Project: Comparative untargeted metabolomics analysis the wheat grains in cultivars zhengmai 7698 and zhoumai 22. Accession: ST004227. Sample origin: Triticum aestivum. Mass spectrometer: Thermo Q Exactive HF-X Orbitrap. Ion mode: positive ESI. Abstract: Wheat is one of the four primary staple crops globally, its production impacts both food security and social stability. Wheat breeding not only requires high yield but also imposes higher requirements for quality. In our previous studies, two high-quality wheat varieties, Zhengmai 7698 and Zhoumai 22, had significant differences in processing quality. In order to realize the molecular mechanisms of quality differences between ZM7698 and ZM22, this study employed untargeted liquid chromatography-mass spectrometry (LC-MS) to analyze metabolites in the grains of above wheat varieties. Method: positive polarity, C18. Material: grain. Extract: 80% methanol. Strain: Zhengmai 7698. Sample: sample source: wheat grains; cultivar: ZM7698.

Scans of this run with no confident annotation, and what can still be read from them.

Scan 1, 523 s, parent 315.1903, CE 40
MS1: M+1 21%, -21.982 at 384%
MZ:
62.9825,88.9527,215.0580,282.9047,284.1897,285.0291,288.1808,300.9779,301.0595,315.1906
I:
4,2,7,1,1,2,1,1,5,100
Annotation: Mass differences fit HCN to 288.1808.

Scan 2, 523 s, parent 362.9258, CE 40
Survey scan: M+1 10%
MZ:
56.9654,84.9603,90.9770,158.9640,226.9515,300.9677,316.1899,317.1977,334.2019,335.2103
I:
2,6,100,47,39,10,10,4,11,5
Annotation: Likely inorganic or metal-containing ion.

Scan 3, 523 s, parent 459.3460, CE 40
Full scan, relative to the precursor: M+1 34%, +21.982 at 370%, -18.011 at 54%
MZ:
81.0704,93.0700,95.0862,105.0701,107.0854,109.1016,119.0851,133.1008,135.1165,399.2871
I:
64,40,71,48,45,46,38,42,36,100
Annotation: Likely formula C29H46O4 ([M+H]+, ion C29H47O4+). Likely class: Steroids and steroid derivatives.
Fragment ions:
  81.0704: C6H9+
  93.0700: C7H9+
  95.0862: C7H11+
  105.0701: C8H9+
  107.0854: C8H11+
  109.1016: C8H13+
  119.0851: C9H11+
  133.1008: C10H13+
  135.1165: C10H15+

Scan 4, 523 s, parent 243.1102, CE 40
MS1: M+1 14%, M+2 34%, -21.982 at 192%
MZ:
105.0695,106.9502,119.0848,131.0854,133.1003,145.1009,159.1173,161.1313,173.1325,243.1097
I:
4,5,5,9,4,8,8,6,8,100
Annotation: Fragments with one fitting formula: 145.1009 C11H13+, 131.0854 C10H11+, 105.0695 C8H9+.

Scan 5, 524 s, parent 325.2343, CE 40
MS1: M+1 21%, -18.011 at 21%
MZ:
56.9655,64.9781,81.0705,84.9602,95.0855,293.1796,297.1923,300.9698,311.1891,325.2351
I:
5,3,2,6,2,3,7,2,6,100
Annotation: Fragments with one fitting formula: 95.0855 C7H11+, 81.0705 C6H9+.

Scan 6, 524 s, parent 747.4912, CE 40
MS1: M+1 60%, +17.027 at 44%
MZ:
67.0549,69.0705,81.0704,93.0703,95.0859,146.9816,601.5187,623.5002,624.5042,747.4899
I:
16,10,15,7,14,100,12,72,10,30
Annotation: Fragments with one fitting formula: 95.0859 C7H11+, 93.0703 C7H9+, 81.0704 C6H9+, 69.0705 C5H9+, 67.0549 C5H7+. Candidate ion formulas, none certain: C41H73NaO8P+ (score 0.24, explains 100%).

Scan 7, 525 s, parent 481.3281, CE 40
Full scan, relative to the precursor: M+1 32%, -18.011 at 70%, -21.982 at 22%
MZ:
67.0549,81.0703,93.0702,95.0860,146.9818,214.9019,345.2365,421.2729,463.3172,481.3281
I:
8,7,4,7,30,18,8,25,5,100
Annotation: Composition C29H46NaO4+; not identified further. Another ion of the same compound would help confirm this.
Fragment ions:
  67.0549: C5H7+
  81.0703: C6H9+
  93.0702: C7H9+
  95.0860: C7H11+
  421.2729: C26H38NaO3+ loss of C3H8O
  463.3172: C29H44NaO3+ loss of H2O
  481.3281: C29H46NaO4+ precursor

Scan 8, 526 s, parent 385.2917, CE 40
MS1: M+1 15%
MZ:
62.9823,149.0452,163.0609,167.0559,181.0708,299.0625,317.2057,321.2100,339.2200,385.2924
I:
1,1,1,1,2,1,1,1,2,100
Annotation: No confident match or formula.

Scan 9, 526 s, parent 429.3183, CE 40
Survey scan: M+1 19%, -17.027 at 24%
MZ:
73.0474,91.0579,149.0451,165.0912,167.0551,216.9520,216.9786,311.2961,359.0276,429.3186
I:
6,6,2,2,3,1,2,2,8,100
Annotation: Likely siloxane background ion.

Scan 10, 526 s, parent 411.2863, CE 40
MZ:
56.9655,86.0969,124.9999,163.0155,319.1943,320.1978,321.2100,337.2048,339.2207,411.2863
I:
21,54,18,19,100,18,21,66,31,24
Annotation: Fragments with one fitting formula: 86.0969 C5H12N+. The spectrum may be mixed.

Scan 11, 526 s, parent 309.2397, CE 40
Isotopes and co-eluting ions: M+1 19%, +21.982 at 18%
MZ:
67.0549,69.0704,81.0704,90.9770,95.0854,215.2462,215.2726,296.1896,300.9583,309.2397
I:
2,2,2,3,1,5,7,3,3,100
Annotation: Fragments with one fitting formula: 95.0854 C7H11+, 81.0704 C6H9+, 69.0704 C5H9+, 67.0549 C5H7+.

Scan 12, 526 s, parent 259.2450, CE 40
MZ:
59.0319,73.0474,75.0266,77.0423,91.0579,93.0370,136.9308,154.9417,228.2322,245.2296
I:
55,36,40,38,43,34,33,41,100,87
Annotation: Unknown. The spectrum may be mixed.

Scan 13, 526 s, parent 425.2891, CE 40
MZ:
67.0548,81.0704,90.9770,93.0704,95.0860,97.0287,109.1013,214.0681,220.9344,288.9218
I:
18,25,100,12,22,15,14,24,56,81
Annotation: Fragments with one fitting formula: 109.1013 C8H13+, 97.0287 C5H5O2+, 95.0860 C7H11+, 93.0704 C7H9+, 81.0704 C6H9+, 67.0548 C5H7+. The spectrum may be mixed.

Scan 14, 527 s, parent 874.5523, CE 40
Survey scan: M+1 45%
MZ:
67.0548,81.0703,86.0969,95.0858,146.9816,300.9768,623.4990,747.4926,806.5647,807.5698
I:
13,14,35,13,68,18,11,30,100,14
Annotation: Fragments with one fitting formula: 95.0858 C7H11+, 86.0969 C5H12N+, 81.0703 C6H9+, 67.0548 C5H7+. Possible markers: 86.0969 (leucine or isoleucine immonium).

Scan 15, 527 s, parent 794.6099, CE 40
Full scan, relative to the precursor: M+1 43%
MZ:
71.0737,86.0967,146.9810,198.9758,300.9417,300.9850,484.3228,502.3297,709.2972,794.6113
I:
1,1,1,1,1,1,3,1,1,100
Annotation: Fragments with one fitting formula: 86.0967 C5H12N+. Possible markers: 86.0967 (leucine or isoleucine immonium).

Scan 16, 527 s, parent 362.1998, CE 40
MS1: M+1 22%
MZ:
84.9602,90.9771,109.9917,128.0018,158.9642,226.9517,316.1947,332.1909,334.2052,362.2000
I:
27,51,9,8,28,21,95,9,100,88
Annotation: Likely calcium adduct ion: CaC16H35N2O2Cl+.

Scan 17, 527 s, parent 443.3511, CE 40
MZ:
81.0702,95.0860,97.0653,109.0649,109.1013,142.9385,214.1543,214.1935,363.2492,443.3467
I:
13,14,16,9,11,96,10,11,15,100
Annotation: Likely formula C29H46O3 ([M+H]+, ion C29H47O3+). The spectrum may be mixed.

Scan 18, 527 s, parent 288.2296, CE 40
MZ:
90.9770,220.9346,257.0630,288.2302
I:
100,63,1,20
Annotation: Composition C17H31NNaO+; not identified further. Another ion of the same compound would help confirm this. Much of the strong signal is not assigned to this ion. The spectrum may be mixed.

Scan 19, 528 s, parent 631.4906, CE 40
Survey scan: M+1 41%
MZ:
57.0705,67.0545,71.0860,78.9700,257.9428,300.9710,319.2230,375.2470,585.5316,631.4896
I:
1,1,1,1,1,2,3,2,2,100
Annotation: Tentative composition C37H68NaO6+. A better scan would help confirm this.

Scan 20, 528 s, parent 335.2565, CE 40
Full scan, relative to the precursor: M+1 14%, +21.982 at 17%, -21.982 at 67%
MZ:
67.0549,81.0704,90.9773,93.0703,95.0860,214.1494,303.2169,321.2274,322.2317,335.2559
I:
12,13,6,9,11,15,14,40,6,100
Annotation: Fragments with one fitting formula: 95.0860 C7H11+, 93.0703 C7H9+, 81.0704 C6H9+, 67.0549 C5H7+.

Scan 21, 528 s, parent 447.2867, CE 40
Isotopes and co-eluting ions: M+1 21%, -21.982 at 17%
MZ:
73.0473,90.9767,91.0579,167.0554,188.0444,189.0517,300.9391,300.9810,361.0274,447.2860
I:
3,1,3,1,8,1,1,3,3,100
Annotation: Tentative composition C28H40NaO3+.

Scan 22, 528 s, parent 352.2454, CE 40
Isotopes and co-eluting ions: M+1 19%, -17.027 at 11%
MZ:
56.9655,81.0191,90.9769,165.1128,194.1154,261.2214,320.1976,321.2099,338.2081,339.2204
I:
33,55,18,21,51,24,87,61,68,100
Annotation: No annotation.

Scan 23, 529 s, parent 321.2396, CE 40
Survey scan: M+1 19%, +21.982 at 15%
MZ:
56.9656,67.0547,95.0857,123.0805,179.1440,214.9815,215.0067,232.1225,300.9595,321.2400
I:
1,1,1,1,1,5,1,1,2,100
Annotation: Tentative composition C18H34NaO3+. May be an in-source fragment.

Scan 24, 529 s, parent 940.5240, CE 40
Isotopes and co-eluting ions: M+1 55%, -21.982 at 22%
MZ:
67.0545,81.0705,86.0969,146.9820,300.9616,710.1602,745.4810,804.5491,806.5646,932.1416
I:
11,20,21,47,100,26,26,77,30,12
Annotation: Fragments with one fitting formula: 86.0969 C5H12N+, 81.0705 C6H9+, 67.0545 C5H7+. Possible markers: 86.0969 (leucine or isoleucine immonium).

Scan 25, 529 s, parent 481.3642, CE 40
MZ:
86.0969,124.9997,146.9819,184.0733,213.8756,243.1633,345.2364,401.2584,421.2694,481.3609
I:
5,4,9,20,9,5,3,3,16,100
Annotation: Fragments with one fitting formula: 86.0969 C5H12N+. The spectrum may be mixed.

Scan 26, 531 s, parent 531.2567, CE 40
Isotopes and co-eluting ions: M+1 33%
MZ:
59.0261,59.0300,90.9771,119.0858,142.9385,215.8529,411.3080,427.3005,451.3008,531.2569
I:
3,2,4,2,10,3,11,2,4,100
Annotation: Mass differences fit SO3 to 451.3008. Fragments with one fitting formula: 119.0858 C9H11+.

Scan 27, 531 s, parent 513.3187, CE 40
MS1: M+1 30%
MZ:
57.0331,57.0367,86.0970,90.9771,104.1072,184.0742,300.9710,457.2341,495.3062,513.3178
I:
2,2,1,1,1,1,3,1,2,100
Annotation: Fragments with one fitting formula: 104.1072 C5H14NO+, 86.0970 C5H12N+, 57.0331 C3H5O+. Possible markers: 104.1072 (choline).

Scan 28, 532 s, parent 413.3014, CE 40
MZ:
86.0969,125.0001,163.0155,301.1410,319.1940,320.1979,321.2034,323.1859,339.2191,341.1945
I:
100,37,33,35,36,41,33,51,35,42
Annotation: Tentative composition C22H41N2O5+. Another ion of the same compound would help confirm this. The spectrum may be mixed.

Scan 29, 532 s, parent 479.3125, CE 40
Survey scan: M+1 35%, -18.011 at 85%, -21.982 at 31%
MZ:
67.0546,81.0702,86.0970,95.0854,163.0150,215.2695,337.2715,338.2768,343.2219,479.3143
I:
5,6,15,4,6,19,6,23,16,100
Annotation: Fragments with one fitting formula: 95.0854 C7H11+, 86.0970 C5H12N+, 81.0702 C6H9+, 67.0546 C5H7+.

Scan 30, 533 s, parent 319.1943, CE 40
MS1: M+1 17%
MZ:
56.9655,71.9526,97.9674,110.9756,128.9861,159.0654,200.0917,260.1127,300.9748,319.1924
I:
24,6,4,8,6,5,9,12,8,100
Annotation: No annotation.
